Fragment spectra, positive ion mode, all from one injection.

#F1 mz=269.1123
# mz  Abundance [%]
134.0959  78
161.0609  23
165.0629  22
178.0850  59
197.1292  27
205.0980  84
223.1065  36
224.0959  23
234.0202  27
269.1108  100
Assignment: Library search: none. Formula: undetermined. Losses from the precursor: CH2O2 to 223.1065. Fragments with one fitting formula: 134.0959 C9H12N+. Observed at 1.6 min.

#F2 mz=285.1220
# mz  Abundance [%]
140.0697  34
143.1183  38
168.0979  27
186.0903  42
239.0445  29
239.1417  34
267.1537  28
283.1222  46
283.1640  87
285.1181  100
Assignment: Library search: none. Formula: undetermined. Fragments with one fitting formula: 140.0697 C7H10NO2+. Observed at 1.7 min.

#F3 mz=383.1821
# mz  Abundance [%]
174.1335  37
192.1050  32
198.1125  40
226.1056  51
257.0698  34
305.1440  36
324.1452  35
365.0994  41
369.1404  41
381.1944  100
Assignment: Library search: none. Formula: undetermined. Fragments with one fitting formula: 174.1335 C6H16N5O+. Observed at 1.7 min.

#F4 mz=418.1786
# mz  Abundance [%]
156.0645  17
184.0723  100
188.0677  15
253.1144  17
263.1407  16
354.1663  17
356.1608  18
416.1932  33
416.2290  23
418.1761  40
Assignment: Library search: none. Formula: undetermined. Fragments with one fitting formula: 156.0645 C7H10NO3+. Observed at 1.7 min.

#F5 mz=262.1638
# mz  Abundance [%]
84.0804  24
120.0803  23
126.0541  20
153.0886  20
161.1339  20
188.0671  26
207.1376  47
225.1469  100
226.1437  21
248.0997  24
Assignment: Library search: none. Formula: undetermined. Fragments with one fitting formula: 120.0803 C8H10N+, 84.0804 C5H10N+. Observed at 1.7 min.

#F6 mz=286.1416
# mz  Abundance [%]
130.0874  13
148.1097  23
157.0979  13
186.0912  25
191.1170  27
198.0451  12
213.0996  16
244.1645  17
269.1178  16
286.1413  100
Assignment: Ion formula probably C17H20NO3+. A better scan would help confirm this. Observed at 1.7 min.

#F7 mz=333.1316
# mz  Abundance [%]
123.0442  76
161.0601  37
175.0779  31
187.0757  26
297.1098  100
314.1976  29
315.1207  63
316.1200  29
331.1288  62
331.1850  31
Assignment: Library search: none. Formula: undetermined. Losses from the precursor: H2O to 315.1207, 2 H2O to 297.1098. Observed at 1.8 min.

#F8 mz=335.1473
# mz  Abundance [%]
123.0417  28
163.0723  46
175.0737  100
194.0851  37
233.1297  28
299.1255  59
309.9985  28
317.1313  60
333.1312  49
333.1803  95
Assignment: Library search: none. Formula: undetermined. Losses from the precursor: 2 H2O to 299.1255. Observed at 1.9 min.

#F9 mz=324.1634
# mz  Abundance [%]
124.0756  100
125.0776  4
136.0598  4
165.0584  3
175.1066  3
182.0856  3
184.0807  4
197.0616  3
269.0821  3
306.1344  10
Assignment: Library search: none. Tentative formulas, best first: C13H26NO8+ (39% of fragment height). Fragments with one fitting formula: 124.0756 C7H10NO+. Observed at 2.0 min.

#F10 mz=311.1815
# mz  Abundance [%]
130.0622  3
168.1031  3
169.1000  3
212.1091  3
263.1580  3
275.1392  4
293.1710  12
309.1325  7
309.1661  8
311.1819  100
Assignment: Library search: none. Formula: undetermined. Losses from the precursor: H2O to 293.1710. Fragments with one fitting formula: 169.1000 C13H13+. Observed at 2.1 min.

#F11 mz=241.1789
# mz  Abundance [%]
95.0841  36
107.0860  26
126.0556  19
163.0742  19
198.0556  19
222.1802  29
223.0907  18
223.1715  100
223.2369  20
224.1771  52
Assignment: Ion formula probably C14H25O3+. Observed at 2.1 min.

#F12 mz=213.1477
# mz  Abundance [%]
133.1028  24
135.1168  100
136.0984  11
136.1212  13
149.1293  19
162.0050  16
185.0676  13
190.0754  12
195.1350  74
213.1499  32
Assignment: Ion C12H21O3+, likely [M+H]+ of C12H20O3; structure open. Observed at 2.2 min.

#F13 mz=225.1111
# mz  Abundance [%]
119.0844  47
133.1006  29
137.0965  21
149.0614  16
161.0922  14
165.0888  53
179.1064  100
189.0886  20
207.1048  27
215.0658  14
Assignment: Ion formula C12H17O4+; adduct and structure open. A better scan would help confirm this. Observed at 2.2 min.

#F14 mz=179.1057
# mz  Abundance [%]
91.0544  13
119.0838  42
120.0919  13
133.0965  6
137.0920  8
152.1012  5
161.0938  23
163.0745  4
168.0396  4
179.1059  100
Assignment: Ion formula C11H15O2+; adduct and structure open. May be an in-source fragment. Observed at 2.2 min.

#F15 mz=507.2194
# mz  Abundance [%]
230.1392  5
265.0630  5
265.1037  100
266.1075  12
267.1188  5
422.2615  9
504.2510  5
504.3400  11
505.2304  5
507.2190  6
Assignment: Ion C24H36NaO10+, likely [2M+Na]+ of C12H18O5; structure open. This ion alone may not settle the call. Observed at 2.2 min.
Peaks: 265.1037 = C12H18NaO5+; 267.1188 = C12H20NaO5+; 507.2190 = precursor

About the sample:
Sample origin: Mus musculus
Acquired on: maXis
Preparation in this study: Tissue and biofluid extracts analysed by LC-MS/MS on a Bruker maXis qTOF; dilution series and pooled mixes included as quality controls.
Treatment: poly I:C, no Streptococcus
Material: feces
Data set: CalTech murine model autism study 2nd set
